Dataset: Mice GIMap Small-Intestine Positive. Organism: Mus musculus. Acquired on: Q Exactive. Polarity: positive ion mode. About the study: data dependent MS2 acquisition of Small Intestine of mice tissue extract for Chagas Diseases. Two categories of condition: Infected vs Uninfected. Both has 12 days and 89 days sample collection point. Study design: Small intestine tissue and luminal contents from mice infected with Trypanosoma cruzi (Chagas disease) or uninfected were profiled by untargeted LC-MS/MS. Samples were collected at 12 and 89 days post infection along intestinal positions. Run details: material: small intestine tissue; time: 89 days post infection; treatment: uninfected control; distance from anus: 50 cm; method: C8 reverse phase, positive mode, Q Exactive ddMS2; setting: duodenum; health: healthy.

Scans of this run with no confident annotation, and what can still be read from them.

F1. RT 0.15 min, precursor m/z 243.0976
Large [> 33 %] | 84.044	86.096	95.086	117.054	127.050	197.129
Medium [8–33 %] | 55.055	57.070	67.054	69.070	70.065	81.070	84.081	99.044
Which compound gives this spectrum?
Tentatively Thymidine, Cc1cn(C2CC(O)C(CO)O2)c(=O)[nH]c1=O or a related isomer (C10H14N2O5, [M+H]+). (p = 0.59).
Annotated peaks: 55.055 C4H7+ | 57.070 C4H9+ | 67.054 C5H7+ | 69.070 C5H9+ | 70.065 C4H8N+ | 81.070 C6H9+ | 84.044 C4H6NO+ | 84.081 C5H10N+ | 86.096 C5H12N+ | 95.086 C7H11+ | 99.044 C5H7O2+ | 117.054 C5H9O3+ | 127.050 C5H7N2O2+
Chance of each structure for C10H14N2O5 [M+H]+: Thymidine, Cc1cn(C2CC(O)C(CO)O2)c(=O)[nH]c1=O 0.33 | CC=C1C(=O)NC(=O)N1C1CC(O)C(CO)O1 0.06 | CC(=O)C1=NC(=O)N(C2CC(O)C(CO)O2)C1 0.05 | something else 0.56

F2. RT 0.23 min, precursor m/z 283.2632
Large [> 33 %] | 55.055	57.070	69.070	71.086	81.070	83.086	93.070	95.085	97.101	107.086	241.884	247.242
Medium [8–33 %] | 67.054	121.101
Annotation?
Mass differences fit 2 H2O to 247.242. Low-mass fragments fit 97.101 C7H13+, 95.085 C7H11+, 83.086 C6H11+, 81.070 C6H9+, 71.086 C5H11+, 69.070 C5H9+, 67.054 C5H7+, 57.070 C4H9+, 55.055 C4H7+. No formula scored well. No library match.

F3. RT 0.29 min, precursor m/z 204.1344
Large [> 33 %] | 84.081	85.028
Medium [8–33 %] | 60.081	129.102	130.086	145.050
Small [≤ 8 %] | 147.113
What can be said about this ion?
Tentatively GK dipeptide, NCCCCC(NC(=O)CN)C(=O)O or a related isomer (C8H17N3O3, [M+H]+). (p = 0.54).
Annotated peaks: 60.081 C3H10N+ | 84.081 C5H10N+ | 85.028 C4H5O2+ | 129.102 C6H13N2O+ | 130.086 C6H12NO2+ | 147.113 C6H15N2O2+
Chance of each structure for C8H17N3O3 [M+H]+: GK dipeptide, NCCCCC(NC(=O)CN)C(=O)O 0.54 | something else 0.46

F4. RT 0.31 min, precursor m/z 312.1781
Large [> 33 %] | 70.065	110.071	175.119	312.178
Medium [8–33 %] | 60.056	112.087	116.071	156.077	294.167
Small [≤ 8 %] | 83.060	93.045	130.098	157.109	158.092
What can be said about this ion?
Tentatively arginylhistidine, N=C(N)NCCCC(N)C(=O)NC(Cc1cnc[nH]1)C(=O)O or a related isomer (C12H21N7O3, [M+H]+). Class: Carboxylic acids and derivatives. (p = 0.51).
Annotated peaks: 70.065 C4H8N+ | 83.060 C4H7N2+ | 93.045 C5H5N2+ | 110.071 C5H8N3+ | 112.087 C5H10N3+ | 116.071 C5H10NO2+ | 130.098 C5H12N3O+ | 156.077 C6H10N3O2+ | 157.109 C6H13N4O+ | 158.092 C6H12N3O2+ | 175.119 C6H15N4O2+ | 294.167 C12H20N7O2+ | 312.178 C12H22N7O3+ precursor
Chance of each structure for C12H21N7O3 [M+H]+: arginylhistidine, N=C(N)NCCCC(N)C(=O)NC(Cc1cnc[nH]1)C(=O)O 0.32 | histidylarginine, NC(N)=NCCCC(NC(=O)C(N)Cc1cnc[nH]1)C(=O)O 0.05 | something else 0.63

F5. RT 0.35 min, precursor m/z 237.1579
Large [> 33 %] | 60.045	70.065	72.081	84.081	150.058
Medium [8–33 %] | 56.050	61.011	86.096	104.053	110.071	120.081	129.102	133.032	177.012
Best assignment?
Low-mass fragments fit 129.102 C6H13N2O+, 120.081 C8H10N+, 86.096 C5H12N+, 84.081 C5H10N+, 72.081 C4H10N+, 70.065 C4H8N+, 60.045 C2H6NO+, 56.050 C3H6N+. Often a marker: 120.081 (phenylalanine immonium), 86.096 (leucine or isoleucine immonium), 84.081 (lysine or pipecolate immonium); isomers are possible. No formula scored well. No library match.

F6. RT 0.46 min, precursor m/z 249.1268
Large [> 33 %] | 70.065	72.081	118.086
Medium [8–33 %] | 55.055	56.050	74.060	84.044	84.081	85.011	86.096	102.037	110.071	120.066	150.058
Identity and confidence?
Likely CSCCC(NC(=O)C(N)C(C)C)C(=O)O or a close isomer (C10H20N2O3S, [M+H]+). (p = 0.75).
Annotated peaks: 55.055 C4H7+ | 56.050 C3H6N+ | 70.065 C4H8N+ | 72.081 C4H10N+ | 74.060 C3H8NO+ | 84.044 C4H6NO+ | 84.081 C5H10N+ | 85.011 C4H5S+ | 86.096 C5H12N+ | 102.037 C4H8NS+ | 118.086 C5H12NO2+ | 120.066 C4H10NO3+ | 150.058 C5H12NO2S+
Chance of each structure for C10H20N2O3S [M+H]+: CSCCC(NC(=O)C(N)C(C)C)C(=O)O 0.75 | something else 0.25

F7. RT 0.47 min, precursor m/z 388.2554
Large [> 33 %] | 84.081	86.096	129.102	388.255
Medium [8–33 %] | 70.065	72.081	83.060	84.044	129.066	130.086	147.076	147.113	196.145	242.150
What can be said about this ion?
Likely formula C17H33N5O5 ([M+H]+, ion C17H34N5O5+). (p = 0.99).
Annotated peaks: 70.065 C4H8N+ | 72.081 C4H10N+ | 83.060 C4H7N2+ | 84.044 C4H6NO+ | 84.081 C5H10N+ | 86.096 C5H12N+ | 129.066 C5H9N2O2+ | 129.102 C6H13N2O+ | 130.086 C6H12NO2+ | 147.076 C5H11N2O3+ | 147.113 C6H15N2O2+ | 196.145 C10H18N3O+ | 242.150 C11H20N3O3+ | 388.255 C17H34N5O5+ precursor
Chance of each structure for C17H33N5O5 [M+H]+: glutaminylisoleucyllysine, CCC(C)C(NC(=O)C(N)CCC(N)=O)C(=O)NC(CCCCN)C(=O)O 0.16 | glutaminylleucyllysine, CC(C)CC(NC(=O)C(N)CCC(N)=O)C(=O)NC(CCCCN)C(=O)O 0.14 | something else 0.70

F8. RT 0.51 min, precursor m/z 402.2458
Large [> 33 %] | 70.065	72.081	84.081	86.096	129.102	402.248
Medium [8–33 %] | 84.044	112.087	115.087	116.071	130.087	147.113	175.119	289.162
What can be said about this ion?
Tentatively asparagylisoleucylarginine, CCC(C)C(NC(=O)C(N)CC(N)=O)C(=O)NC(CCCN=C(N)N)C(=O)O or a related isomer (C16H31N7O5, [M+H]+). (p = 0.52).
Annotated peaks: 70.065 C4H8N+ | 72.081 C4H10N+ | 84.044 C4H6NO+ | 84.081 C5H10N+ | 86.096 C5H12N+ | 112.087 C5H10N3+ | 115.087 C5H11N2O+ | 116.071 C5H10NO2+ | 129.102 C6H13N2O+ | 130.087 C6H12NO2+ | 147.113 C6H15N2O2+ | 175.119 C6H15N4O2+ | 289.162 C10H21N6O4+ | 402.248 C16H32N7O5+ precursor

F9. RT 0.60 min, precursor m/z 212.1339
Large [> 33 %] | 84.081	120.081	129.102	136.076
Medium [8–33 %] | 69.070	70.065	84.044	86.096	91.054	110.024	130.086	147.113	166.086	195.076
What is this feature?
No formula scored well. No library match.

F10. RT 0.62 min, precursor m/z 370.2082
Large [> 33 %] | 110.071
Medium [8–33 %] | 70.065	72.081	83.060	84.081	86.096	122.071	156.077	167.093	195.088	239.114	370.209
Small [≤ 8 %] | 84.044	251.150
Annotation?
Tentatively CC(C)CC(N)C(=O)NC(C(=O)NC(Cc1cnc[nH]1)C(=O)O)C(C)O or a related isomer (C16H27N5O5, [M+H]+). (p = 0.50).
Annotated peaks: 70.065 C4H8N+ | 72.081 C4H10N+ | 83.060 C4H7N2+ | 84.044 C4H6NO+ | 84.081 C5H10N+ | 86.096 C5H12N+ | 110.071 C5H8N3+ | 122.071 C6H8N3+ | 156.077 C6H10N3O2+ | 167.093 C7H11N4O+ | 195.088 C8H11N4O2+ | 239.114 C10H15N4O3+ | 251.150 C12H19N4O2+ | 370.209 C16H28N5O5+ precursor

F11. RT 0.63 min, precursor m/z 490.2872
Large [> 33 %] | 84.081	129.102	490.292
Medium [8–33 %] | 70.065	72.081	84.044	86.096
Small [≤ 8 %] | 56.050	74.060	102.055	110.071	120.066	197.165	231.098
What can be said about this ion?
Best ion formula, uncertain: C21H40N5O8+. (p = 0.89).
Annotated peaks: 56.050 C3H6N+ | 70.065 C4H8N+ | 72.081 C4H10N+ | 74.060 C3H8NO+ | 84.044 C4H6NO+ | 84.081 C5H10N+ | 86.096 C5H12N+ | 102.055 C4H8NO2+ | 110.071 C5H8N3+ | 120.066 C4H10NO3+ | 129.102 C6H13N2O+ | 197.165 C11H21N2O+ | 231.098 C9H15N2O5+ | 490.292 C21H40N5O8+ precursor

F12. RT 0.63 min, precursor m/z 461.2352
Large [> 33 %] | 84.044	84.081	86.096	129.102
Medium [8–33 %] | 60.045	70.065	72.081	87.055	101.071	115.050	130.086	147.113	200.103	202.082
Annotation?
Best ion formula, uncertain: C18H33N6O8+. (p = 0.65).
Annotated peaks: 60.045 C2H6NO+ | 70.065 C4H8N+ | 72.081 C4H10N+ | 84.044 C4H6NO+ | 84.081 C5H10N+ | 86.096 C5H12N+ | 87.055 C3H7N2O+ | 101.071 C4H9N2O+ | 115.050 C4H7N2O2+ | 129.102 C6H13N2O+ | 130.086 C6H12NO2+ | 147.113 C6H15N2O2+ | 200.103 C8H14N3O3+ | 202.082 C7H12N3O4+

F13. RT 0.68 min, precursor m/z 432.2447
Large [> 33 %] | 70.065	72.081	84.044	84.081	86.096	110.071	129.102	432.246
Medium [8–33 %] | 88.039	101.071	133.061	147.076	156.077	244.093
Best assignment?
Best ion formula, uncertain: C18H34N5O7+. (p = 0.62).
Annotated peaks: 70.065 C4H8N+ | 72.081 C4H10N+ | 84.044 C4H6NO+ | 84.081 C5H10N+ | 86.096 C5H12N+ | 88.039 C3H6NO2+ | 101.071 C4H9N2O+ | 110.071 C5H8N3+ | 129.102 C6H13N2O+ | 133.061 C4H9N2O3+ | 147.076 C5H11N2O3+ | 156.077 C6H10N3O2+ | 244.093 C9H14N3O5+ | 432.246 C18H34N5O7+ precursor

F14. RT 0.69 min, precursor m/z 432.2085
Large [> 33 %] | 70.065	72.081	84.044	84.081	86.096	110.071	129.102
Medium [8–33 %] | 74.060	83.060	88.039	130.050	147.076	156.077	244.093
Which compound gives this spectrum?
Likely formula C17H29N5O8 ([M+H]+, ion C17H30N5O8+). A better scan would help confirm this. (p = 0.88).
Annotated peaks: 70.065 C4H8N+ | 72.081 C4H10N+ | 74.060 C3H8NO+ | 83.060 C4H7N2+ | 84.044 C4H6NO+ | 84.081 C5H10N+ | 86.096 C5H12N+ | 88.039 C3H6NO2+ | 110.071 C5H8N3+ | 129.102 C6H13N2O+ | 130.050 C5H8NO3+ | 147.076 C5H11N2O3+ | 156.077 C6H10N3O2+ | 244.093 C9H14N3O5+
Chance of each structure for C17H29N5O8 [M+H]+: CC(NC(=O)C(CCC(N)=O)NC(=O)C(N)CC(=O)O)C(=O)NC(C(=O)O)C(C)C (in silico) 0.15 | something else 0.85

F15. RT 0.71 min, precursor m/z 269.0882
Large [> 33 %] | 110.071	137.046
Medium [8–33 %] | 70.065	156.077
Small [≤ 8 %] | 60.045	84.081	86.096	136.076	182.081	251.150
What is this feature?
[M+H]+ of C10H12N4O5, probably Inosine, O=c1nc[nH]c2c1ncn2C1OC(CO)C(O)C1O. Class: Purine nucleosides. (p = 0.78).
Annotated peaks: 60.045 C2H6NO+ | 70.065 C4H8N+ | 84.081 C5H10N+ | 110.071 C5H8N3+ | 136.076 C8H10NO+ | 137.046 C5H5N4O+ from *n1cnc2c(=O)nc[nH]c21 | 156.077 C6H10N3O2+ | 182.081 C9H12NO3+
Chance of each structure for C10H12N4O5 [M+H]+: Inosine, O=c1nc[nH]c2c1ncn2C1OC(CO)C(O)C1O 0.78 | Allopurinol riboside, OCC1OC(n2ncc3c(O)ncnc32)C(O)C1O 0.04 | something else 0.18
